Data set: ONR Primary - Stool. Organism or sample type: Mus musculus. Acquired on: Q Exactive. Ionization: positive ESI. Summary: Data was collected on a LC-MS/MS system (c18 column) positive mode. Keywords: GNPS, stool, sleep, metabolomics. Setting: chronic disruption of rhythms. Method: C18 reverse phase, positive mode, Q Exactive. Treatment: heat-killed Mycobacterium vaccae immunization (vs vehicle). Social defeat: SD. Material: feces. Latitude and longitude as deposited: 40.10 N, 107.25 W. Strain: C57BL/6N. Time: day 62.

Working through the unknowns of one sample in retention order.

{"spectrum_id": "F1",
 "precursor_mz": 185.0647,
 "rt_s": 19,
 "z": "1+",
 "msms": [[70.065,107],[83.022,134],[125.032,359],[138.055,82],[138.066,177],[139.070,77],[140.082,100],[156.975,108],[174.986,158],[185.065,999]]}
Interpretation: No confident match or formula.

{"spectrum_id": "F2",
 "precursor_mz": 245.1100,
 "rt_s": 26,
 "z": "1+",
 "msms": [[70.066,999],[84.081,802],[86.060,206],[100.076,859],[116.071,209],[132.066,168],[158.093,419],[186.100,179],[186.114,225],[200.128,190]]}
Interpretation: Small ions: 132.066 C5H10NO3+, 116.071 C5H10NO2+, 100.076 C5H10NO+, 86.060 C4H8NO+, 84.081 C5H10N+, 70.066 C4H8N+. Often a marker: 84.081 (lysine or pipecolate immonium), 70.066 (proline immonium); isomers are possible.

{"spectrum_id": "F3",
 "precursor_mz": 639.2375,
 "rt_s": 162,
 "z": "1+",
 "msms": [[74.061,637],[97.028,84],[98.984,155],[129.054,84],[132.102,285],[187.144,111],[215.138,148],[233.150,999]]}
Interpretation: Small ions: 132.102 C6H14NO2+, 74.061 C3H8NO+.

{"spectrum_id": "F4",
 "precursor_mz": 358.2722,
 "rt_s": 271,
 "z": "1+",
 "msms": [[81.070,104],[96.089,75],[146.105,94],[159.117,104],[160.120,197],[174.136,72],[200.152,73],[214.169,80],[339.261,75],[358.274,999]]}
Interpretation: Small ions: 81.070 C6H9+.

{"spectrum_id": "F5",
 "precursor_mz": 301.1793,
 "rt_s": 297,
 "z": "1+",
 "msms": [[89.899,44],[93.070,73,"C7H9+"],[125.096,46,"C8H13O+"],[131.086,60,"C10H11+"],[149.096,79,"C10H13O+"],[165.091,999,"C10H13O2+"],[182.991,44],[203.107,226,"C13H15O2+ loss of C6H10O"],[283.168,336],[301.180,339,"precursor"]]}
Interpretation: Tentative composition C19H25O3+. Another ion of the same compound would help confirm this. Confidence 0.89.

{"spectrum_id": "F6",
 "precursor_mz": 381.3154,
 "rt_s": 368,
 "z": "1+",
 "msms": [[81.070,142,"C6H9+"],[95.086,365,"C7H11+"],[107.086,287,"C8H11+"],[119.086,141,"C9H11+"],[121.101,365,"C9H13+"],[147.117,157,"C11H15+"],[149.133,252,"C11H17+"],[161.133,310,"C12H17+"],[175.148,136,"C13H19+"],[381.316,999,"precursor"]]}
Interpretation: Tentative composition C27H41O+. Confidence 0.85.

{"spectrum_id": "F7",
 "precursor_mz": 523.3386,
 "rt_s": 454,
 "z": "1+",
 "msms": [[98.984,474,"H4O4P+"],[137.954,64],[143.178,69],[155.010,999,"C3H8O5P+"],[169.814,65],[173.021,135,"C3H10O6P+"],[193.118,77],[219.847,82],[365.141,69],[511.891,65]]}
Interpretation: Tentative composition C26H52O8P+. Confidence 0.73.
